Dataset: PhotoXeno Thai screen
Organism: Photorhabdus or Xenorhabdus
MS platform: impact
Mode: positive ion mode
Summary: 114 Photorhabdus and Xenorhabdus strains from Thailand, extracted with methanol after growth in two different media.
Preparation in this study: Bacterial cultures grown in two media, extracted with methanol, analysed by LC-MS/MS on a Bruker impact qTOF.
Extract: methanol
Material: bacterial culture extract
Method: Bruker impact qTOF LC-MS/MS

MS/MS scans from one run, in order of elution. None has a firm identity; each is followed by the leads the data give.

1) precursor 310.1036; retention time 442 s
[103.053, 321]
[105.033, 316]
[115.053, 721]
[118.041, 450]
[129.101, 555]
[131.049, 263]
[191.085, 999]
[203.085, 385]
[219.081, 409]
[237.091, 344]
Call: Candidate ion formulas, none certain: C10H20N3O6S+ (92% of fragment height).

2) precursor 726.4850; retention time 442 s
[142.087, 60] "C7H12NO2+"
[185.164, 69] "C10H21N2O+"
[196.134, 191] "C11H18NO2+"
[213.160, 186] "C11H21N2O2+"
[326.244, 999]
[327.246, 191]
[439.327, 414]
[440.332, 108]
[552.413, 226]
[553.414, 90]
Call: Ion C39H64N7O6+, likely [M+H]+ of C39H63N7O6; structure open. Confidence 0.81.
Possible structures for C39H63N7O6 [M+H]+ (probability): CNC(C(=O)NC(C(=O)N(C)C(C(=O)N(C)C(C(=O)N(C)C(C(=O)NCC(=O)c1c[nH]c2ccccc12)C(C)C)C(C)C)C(C)C)C(C)C)C(C)C (in silico) 0.15; CC(C)C(N)C(=O)N(C)C(C(=O)N(C)C(C(=O)N(C)C(C(=O)N(C)C(C(=O)NCC(=O)c1c[nH]c2ccccc12)C(C)C)C(C)C)C(C)C)C(C)C (in silico) 0.03; other 0.82

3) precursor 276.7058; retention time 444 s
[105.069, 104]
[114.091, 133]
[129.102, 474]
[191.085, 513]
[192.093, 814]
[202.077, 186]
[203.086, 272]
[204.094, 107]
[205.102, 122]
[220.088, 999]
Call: Unknown.

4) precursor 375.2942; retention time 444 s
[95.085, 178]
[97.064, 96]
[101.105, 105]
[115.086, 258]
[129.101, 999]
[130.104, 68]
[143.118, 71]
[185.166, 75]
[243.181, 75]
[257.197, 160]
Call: Low-mass fragments fit 115.086 C5H11N2O+, 101.105 C5H13N2+. Candidate ion formulas, none certain: C18H39N4O4+ (81% of fragment height).

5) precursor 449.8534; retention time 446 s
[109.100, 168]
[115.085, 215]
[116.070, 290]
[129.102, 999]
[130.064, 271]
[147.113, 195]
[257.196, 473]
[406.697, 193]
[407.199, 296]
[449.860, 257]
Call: Low-mass fragments fit 116.070 C5H10NO2+, 115.085 C5H11N2O+.

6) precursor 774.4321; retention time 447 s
[130.065, 314] "C9H8N+"
[159.092, 425] "C10H11N2+"
[296.124, 228]
[312.134, 225]
[413.182, 999]
[414.185, 241]
[431.192, 303]
[512.249, 667]
[513.253, 178]
[530.260, 216] "C26H36N5O7+"
Call: Ion C38H60N7O10+, likely [M+H]+ of C38H59N7O10; structure open. Confidence 0.80.

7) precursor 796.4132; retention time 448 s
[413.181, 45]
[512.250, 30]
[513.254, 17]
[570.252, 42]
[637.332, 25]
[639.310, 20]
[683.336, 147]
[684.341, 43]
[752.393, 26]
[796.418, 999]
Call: Ion C38H59N7NaO10+, likely [M+Na]+ of C38H59N7O10; structure open. This ion alone may not settle the call. Confidence 0.73.

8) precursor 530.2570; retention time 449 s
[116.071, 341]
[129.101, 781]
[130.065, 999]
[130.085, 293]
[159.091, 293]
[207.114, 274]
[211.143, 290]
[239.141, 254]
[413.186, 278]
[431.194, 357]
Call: Low-mass fragments fit 116.071 C5H10NO2+.

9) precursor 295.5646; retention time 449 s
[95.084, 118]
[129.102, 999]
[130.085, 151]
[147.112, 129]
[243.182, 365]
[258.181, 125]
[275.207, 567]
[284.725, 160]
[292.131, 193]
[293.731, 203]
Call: Unknown.

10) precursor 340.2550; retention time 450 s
[95.084, 102] "C7H11+"
[100.111, 999] "C6H14N+"
[101.108, 111] "C5H13N2+"
[118.065, 95] "C8H8N+"
[129.102, 268]
[162.091, 241] "C10H12NO+"
[193.101, 129]
[199.180, 95] "C11H23N2O+"
[203.085, 156]
[249.090, 103]
Call: Best ion formula, uncertain: C18H34N3O3+. May be an in-source fragment. Confidence 0.72.

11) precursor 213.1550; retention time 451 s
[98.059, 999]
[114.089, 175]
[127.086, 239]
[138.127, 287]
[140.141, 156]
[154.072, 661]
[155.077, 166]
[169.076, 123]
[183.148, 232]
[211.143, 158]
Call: Low-mass fragments fit 140.141 C9H18N+.

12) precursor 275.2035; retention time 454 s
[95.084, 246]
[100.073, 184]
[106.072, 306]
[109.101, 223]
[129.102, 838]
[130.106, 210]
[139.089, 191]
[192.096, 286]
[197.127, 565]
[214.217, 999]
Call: Low-mass fragments fit 109.101 C8H13+.

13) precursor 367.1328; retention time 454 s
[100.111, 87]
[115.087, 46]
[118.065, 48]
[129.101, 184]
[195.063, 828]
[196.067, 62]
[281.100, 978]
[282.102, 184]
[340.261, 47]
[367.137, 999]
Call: Low-mass fragments fit 100.111 C6H14N+. Candidate ion formulas, none certain: C14H27N2O5S2+ (90% of fragment height).

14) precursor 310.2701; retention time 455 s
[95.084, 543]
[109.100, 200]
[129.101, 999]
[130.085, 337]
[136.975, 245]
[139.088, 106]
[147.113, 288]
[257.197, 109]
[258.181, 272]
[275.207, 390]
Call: Unassigned.

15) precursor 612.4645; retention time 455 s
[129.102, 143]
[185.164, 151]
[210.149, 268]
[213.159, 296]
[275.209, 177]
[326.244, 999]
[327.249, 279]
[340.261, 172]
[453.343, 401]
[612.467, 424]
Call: Not annotated.

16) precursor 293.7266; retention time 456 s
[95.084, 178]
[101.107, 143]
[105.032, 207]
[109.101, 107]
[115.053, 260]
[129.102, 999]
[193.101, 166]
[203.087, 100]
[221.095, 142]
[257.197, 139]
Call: Unassigned.

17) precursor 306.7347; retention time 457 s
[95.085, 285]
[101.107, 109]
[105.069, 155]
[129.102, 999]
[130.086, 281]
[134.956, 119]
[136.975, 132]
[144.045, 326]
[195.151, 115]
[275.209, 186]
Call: Low-mass fragments fit 101.107 C5H13N2+.

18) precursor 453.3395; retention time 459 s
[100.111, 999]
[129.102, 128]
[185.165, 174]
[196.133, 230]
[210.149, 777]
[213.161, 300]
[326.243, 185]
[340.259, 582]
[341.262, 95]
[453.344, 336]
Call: Low-mass fragments fit 100.111 C6H14N+. Candidate ion formulas, none certain: C24H45N4O4+ (91% of fragment height).

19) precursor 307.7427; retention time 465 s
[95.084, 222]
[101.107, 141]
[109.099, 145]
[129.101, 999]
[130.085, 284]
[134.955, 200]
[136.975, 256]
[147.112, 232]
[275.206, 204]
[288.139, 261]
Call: Low-mass fragments fit 101.107 C5H13N2+.

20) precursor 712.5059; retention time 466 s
[142.086, 40]
[185.165, 77] "C10H21N2O+"
[196.133, 160] "C11H18NO2+"
[213.160, 157] "C11H21N2O2+"
[326.244, 999]
[327.247, 184]
[439.328, 465]
[440.331, 117]
[552.412, 136]
[553.415, 45]
Call: [M+H]+ of C39H65N7O5; a weak lead is Rhabdopeptide J, CNC(C(=O)NC(C(=O)N(C)C(C(=O)N(C)C(C(=O)N(C)C(C(=O)NCCc1c[nH]c2ccccc12)C(C)C)C(C)C)C(C)C)C(C)C)C(C)C or something close to it. Class: Carboxylic acids and derivatives. Confidence 0.51.
Possible structures for C39H65N7O5 [M+H]+ (probability): Rhabdopeptide J, CNC(C(=O)NC(C(=O)N(C)C(C(=O)N(C)C(C(=O)N(C)C(C(=O)NCCc1c[nH]c2ccccc12)C(C)C)C(C)C)C(C)C)C(C)C)C(C)C 0.37; CC(C)C(N)C(=O)N(C)C(C(=O)N(C)C(C(=O)N(C)C(C(=O)N(C)C(C(=O)NCCc1c[nH]c2ccccc12)C(C)C)C(C)C)C(C)C)C(C)C (in silico) 0.03; other 0.60

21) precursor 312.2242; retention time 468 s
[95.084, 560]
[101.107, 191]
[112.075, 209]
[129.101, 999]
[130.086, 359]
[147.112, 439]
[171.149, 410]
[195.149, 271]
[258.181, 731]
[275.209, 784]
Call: Low-mass fragments fit 101.107 C5H13N2+.

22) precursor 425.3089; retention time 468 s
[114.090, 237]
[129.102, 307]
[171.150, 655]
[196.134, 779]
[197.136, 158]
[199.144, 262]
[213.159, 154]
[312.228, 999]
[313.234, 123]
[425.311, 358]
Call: Candidate ion formulas, none certain: C22H41N4O4+ (89% of fragment height).

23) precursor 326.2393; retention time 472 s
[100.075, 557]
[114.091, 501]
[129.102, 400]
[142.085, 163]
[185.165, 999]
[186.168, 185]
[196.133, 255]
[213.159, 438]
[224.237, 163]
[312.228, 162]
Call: Candidate ion formulas, none certain: C17H32N3O3+ (76% of fragment height).

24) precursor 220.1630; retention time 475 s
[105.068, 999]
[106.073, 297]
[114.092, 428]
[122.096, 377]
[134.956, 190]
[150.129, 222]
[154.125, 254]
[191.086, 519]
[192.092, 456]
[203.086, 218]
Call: Unassigned.

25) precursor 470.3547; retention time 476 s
[100.111, 104] "C6H14N+"
[129.101, 462]
[130.086, 593] "C6H12NO2+"
[147.112, 999] "C6H15N2O2+"
[148.115, 133]
[224.163, 151] "C13H22NO2+"
[296.258, 428] "C18H34NO2+"
[297.262, 124]
[340.259, 117]
[470.357, 850] "C25H48N3O5+ (precursor)"
Call: Best ion formula, uncertain: C25H48N3O5+. Confidence 0.54.

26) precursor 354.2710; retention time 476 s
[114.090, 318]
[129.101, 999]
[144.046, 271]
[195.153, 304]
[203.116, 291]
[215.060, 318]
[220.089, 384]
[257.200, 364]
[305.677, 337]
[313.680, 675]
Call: Best ion formula, uncertain: C19H36N3O3+. May be an in-source fragment. Some main peaks are unassigned, so the spectrum may be mixed.

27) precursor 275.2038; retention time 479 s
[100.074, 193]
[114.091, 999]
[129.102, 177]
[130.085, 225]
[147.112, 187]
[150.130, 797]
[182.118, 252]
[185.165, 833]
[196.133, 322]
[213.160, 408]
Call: Unassigned.

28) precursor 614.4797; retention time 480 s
[129.100, 204]
[147.112, 162] "C6H15N2O2+"
[159.091, 219] "C10H11N2+"
[258.182, 178]
[275.208, 533]
[276.210, 125]
[315.170, 139]
[342.202, 132] "C16H28N3O5+"
[486.389, 117]
[614.484, 999] "C32H64N5O6+ (precursor)"
Call: Ion C32H64N5O6+, likely [M+H]+ of C32H63N5O6; structure open. A better scan would help confirm this. Confidence 0.85.

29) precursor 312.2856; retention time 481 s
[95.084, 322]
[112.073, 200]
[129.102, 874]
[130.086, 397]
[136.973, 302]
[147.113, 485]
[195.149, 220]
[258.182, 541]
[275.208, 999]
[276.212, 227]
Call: No annotation.

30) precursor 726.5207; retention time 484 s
[185.164, 88] "C10H21N2O+"
[196.133, 115] "C11H18NO2+"
[210.149, 141] "C12H20NO2+"
[213.159, 195] "C11H21N2O2+"
[326.244, 999]
[327.248, 148]
[340.259, 260]
[439.328, 262]
[453.344, 322]
[566.427, 126]
Call: Ion C40H68N7O5+, likely [M+H]+ of C40H67N7O5; structure open. Confidence 0.75.

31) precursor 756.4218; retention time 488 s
[130.064, 338] "C9H8N+"
[159.092, 999] "C10H11N2+"
[245.186, 919]
[270.124, 322]
[312.134, 754]
[370.234, 326]
[395.171, 446]
[413.182, 560]
[445.302, 283]
[512.250, 369] "C26H34N5O6+"
Call: [M+H]+ of C38H57N7O9; a weak lead is CCC(C)C1NC(=O)C(C(C)C)NC(=O)C(C(C)O)NC(=O)C(Cc2c[nH]c3ccccc23)NC(=O)C(NC(C)=O)C(C)OC(=O)C(CC(C)C)NC1=O or something close to it. Class: Peptidomimetics. Confidence 0.52.
Possible structures for C38H57N7O9 [M+H]+ (probability): CCC(C)C1NC(=O)C(C(C)C)NC(=O)C(C(C)O)NC(=O)C(Cc2c[nH]c3ccccc23)NC(=O)C(NC(C)=O)C(C)OC(=O)C(CC(C)C)NC1=O 0.38; other 0.62

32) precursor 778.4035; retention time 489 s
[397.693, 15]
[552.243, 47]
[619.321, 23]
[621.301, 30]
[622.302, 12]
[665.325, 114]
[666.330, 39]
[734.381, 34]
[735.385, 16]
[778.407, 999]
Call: Best ion formula, uncertain: C38H57N7NaO9+. Confidence 0.59.

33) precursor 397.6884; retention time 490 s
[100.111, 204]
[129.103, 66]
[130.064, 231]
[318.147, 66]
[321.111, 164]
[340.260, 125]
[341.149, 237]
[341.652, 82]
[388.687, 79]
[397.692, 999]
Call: Low-mass fragments fit 100.111 C6H14N+.

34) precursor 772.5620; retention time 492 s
[185.165, 212] "C10H21N2O+"
[196.133, 293] "C11H18NO2+"
[213.160, 467] "C11H21N2O2+"
[312.228, 416]
[326.244, 504]
[425.312, 999]
[426.315, 231]
[538.396, 476]
[539.399, 150]
[651.478, 151]
Call: [M+H]+ of C42H73N7O6; a weak lead is CNC(C(=O)NC(C(=O)N(C)C(C(=O)NC(C(=O)N(C)C(C(=O)N(C)C(C(=O)NCCc1ccccc1)C(C)C)C(C)C)C(C)C)C(C)C)C(C)C)C(C)C or something close to it. Class: Carboxylic acids and derivatives. Confidence 0.51.
Possible structures for C42H73N7O6 [M+H]+ (probability): CNC(C(=O)NC(C(=O)N(C)C(C(=O)NC(C(=O)N(C)C(C(=O)N(C)C(C(=O)NCCc1ccccc1)C(C)C)C(C)C)C(C)C)C(C)C)C(C)C)C(C)C 0.15; CC(C)C(N)C(=O)N(C)C(C(=O)NC(C(=O)N(C)C(C(=O)N(C)C(C(=O)N(C)C(C(=O)NCCc1ccccc1)C(C)C)C(C)C)C(C)C)C(C)C)C(C)C (in silico) 0.05; other 0.80
